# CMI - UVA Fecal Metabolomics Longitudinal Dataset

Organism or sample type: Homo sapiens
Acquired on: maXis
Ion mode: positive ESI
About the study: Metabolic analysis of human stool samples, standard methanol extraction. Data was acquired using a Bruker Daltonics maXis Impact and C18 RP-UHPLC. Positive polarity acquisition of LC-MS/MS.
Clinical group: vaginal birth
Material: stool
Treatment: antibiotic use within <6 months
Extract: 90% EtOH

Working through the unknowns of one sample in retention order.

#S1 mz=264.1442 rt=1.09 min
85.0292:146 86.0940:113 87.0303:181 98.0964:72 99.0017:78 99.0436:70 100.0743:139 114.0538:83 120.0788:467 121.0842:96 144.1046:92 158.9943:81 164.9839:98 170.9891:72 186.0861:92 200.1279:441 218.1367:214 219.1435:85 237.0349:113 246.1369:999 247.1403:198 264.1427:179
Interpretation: Best ion formula, uncertain: C11H22NO6+.

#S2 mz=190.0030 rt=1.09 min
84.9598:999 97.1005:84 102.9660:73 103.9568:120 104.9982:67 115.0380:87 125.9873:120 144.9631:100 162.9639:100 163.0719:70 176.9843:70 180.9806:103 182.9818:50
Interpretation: Reads as inorganic or metal-containing ion.

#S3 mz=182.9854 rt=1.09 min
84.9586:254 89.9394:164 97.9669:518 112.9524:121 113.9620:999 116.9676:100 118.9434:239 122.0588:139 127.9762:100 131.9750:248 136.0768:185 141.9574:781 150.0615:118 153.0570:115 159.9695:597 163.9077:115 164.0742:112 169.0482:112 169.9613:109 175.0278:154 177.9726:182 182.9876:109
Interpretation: Reads as inorganic or metal-containing ion.

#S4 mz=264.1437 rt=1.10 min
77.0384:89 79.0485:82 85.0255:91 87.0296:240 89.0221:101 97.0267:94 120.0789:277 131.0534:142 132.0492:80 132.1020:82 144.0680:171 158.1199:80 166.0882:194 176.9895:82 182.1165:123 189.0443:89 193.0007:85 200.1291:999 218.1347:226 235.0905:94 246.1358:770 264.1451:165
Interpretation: Best ion formula, uncertain: C11H22NO6+. This scan alone may not settle the call.

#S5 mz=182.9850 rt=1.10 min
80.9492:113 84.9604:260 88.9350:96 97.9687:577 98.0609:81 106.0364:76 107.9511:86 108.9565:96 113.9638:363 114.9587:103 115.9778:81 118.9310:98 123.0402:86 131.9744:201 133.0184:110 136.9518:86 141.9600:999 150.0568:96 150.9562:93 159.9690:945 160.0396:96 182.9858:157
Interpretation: Reads as inorganic or metal-containing ion.

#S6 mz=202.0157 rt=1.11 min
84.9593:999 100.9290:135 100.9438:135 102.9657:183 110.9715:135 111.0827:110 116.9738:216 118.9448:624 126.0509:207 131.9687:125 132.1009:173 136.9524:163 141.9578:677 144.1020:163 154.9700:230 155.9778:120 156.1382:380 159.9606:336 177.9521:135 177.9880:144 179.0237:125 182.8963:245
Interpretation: Reads as inorganic or metal-containing ion.

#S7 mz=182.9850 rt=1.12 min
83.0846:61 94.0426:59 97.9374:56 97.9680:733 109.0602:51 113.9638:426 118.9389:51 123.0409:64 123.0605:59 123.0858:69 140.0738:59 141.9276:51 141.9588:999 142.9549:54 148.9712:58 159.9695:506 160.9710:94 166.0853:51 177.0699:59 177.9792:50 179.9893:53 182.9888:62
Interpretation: Reads as iron adduct ion (FeC5H7N2O2+).

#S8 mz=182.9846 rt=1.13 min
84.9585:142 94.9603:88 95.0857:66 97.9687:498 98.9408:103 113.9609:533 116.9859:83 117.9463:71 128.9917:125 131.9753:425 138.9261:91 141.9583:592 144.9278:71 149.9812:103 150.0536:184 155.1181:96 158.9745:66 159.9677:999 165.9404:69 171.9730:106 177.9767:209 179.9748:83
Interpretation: Reads as inorganic or metal-containing ion.

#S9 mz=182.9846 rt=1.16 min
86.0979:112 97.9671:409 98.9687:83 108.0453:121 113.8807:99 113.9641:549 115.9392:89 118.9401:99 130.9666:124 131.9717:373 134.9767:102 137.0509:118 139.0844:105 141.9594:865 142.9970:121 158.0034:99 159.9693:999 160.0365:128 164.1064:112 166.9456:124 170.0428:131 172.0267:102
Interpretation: Reads as inorganic or metal-containing ion.

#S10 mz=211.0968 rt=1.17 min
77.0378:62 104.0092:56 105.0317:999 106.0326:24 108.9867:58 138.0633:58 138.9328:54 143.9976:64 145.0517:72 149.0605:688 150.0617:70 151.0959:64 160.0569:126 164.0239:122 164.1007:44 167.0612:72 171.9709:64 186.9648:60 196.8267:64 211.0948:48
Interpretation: C11H15O4+; most likely C11H14O4 as [M+H]+. No structure assigned. Much of the strong signal is not assigned to this ion.

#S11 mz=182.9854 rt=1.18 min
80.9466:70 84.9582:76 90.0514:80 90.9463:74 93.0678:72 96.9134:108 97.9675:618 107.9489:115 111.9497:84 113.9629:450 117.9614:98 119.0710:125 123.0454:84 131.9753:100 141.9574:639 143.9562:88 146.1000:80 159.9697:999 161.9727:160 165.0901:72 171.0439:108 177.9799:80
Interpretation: Reads as inorganic or metal-containing ion.

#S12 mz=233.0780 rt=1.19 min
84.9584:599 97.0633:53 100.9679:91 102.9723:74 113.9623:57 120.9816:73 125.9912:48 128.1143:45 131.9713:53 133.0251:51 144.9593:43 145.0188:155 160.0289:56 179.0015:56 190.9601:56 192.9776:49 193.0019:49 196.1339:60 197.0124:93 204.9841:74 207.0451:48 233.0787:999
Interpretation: Ion formula C11H14NaO4+; adduct and structure open. Another ion of the same compound would help confirm this.

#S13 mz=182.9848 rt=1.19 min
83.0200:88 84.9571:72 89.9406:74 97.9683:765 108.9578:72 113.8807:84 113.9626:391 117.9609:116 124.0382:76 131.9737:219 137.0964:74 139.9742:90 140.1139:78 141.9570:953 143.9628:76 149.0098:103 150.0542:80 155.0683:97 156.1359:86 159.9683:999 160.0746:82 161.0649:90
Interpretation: Reads as inorganic or metal-containing ion.

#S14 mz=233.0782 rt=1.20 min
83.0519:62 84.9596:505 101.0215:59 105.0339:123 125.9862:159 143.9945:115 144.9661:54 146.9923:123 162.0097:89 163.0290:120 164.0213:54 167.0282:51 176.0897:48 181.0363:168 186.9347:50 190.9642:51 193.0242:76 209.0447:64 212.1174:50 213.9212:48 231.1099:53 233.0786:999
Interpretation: Ion formula C11H14NaO4+; adduct and structure open. Another ion of the same compound would help confirm this. Much of the strong signal is not assigned to this ion.

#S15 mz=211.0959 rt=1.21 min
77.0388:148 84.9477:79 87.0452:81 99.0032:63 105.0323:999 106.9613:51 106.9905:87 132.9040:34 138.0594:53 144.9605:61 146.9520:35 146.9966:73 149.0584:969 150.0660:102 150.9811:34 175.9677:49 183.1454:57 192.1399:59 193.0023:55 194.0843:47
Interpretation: Likely 2-(2-Hydroxyethoxy)ethyl benzoate, O=C(OCCOCCO)c1ccccc1 (C11H14O4, [M+H]+). Class: Benzene and substituted derivatives. This scan alone may not settle the call.
Assigned peaks: 149.0584 C9H9O2+ (*CCOC(=O)c1ccccc1) | 105.0323 C7H5O+ benzoyl | 77.0388 C6H5+ phenyl
Chance of each structure for C11H14O4 [M+H]+: 2-(2-Hydroxyethoxy)ethyl benzoate, O=C(OCCOCCO)c1ccccc1: 70% | other: 30%

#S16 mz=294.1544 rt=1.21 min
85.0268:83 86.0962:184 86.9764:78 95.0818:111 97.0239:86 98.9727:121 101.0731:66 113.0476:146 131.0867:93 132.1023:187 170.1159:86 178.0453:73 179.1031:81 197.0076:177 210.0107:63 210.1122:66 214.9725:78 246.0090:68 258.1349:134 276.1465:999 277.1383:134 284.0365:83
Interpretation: Ion formula C12H24NO7+; adduct and structure open. This scan alone may not settle the call.

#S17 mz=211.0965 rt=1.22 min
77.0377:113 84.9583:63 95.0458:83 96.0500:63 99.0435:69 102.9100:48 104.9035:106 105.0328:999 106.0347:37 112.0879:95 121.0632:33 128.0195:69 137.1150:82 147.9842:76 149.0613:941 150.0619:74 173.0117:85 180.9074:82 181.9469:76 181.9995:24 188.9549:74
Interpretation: Likely 2-(2-Hydroxyethoxy)ethyl benzoate, O=C(OCCOCCO)c1ccccc1 (C11H14O4, [M+H]+). Class: Benzene and substituted derivatives. This scan alone may not settle the call.
Assigned peaks: 105.0328 C7H5O+ benzoyl | 99.0435 C5H7O2+ (C6H8O2 lost) | 77.0377 C6H5+ phenyl
Chance of each structure for C11H14O4 [M+H]+: 2-(2-Hydroxyethoxy)ethyl benzoate, O=C(OCCOCCO)c1ccccc1: 71% | other: 29%

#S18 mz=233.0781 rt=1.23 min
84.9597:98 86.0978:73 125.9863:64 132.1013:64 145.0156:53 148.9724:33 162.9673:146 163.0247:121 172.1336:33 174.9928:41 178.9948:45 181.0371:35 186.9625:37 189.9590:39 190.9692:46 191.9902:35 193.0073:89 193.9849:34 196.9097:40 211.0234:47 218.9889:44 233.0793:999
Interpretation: No confident match or formula.

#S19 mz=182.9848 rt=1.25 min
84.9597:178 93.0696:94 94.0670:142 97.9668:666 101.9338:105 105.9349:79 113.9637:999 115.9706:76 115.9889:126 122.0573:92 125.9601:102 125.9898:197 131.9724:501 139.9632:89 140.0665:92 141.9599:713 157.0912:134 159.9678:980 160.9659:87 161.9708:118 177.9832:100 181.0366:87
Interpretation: Reads as inorganic or metal-containing ion.

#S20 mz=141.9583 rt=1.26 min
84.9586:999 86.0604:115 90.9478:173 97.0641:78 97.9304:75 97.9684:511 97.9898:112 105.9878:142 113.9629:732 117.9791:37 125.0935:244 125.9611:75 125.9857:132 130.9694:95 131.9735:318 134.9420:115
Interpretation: Reads as inorganic or metal-containing ion.

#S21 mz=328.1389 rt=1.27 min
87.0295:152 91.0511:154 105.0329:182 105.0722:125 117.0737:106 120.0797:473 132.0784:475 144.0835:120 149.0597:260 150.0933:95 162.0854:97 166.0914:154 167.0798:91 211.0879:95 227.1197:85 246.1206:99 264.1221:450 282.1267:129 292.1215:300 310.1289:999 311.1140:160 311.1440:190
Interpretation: C15H22NO7+; most likely C15H21NO7 as [M+H]+. No structure assigned.

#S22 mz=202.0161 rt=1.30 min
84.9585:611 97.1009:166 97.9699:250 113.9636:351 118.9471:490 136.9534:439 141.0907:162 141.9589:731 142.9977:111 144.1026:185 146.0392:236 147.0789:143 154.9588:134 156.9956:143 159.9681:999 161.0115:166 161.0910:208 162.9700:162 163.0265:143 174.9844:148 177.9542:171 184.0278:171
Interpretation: Reads as inorganic or metal-containing ion.
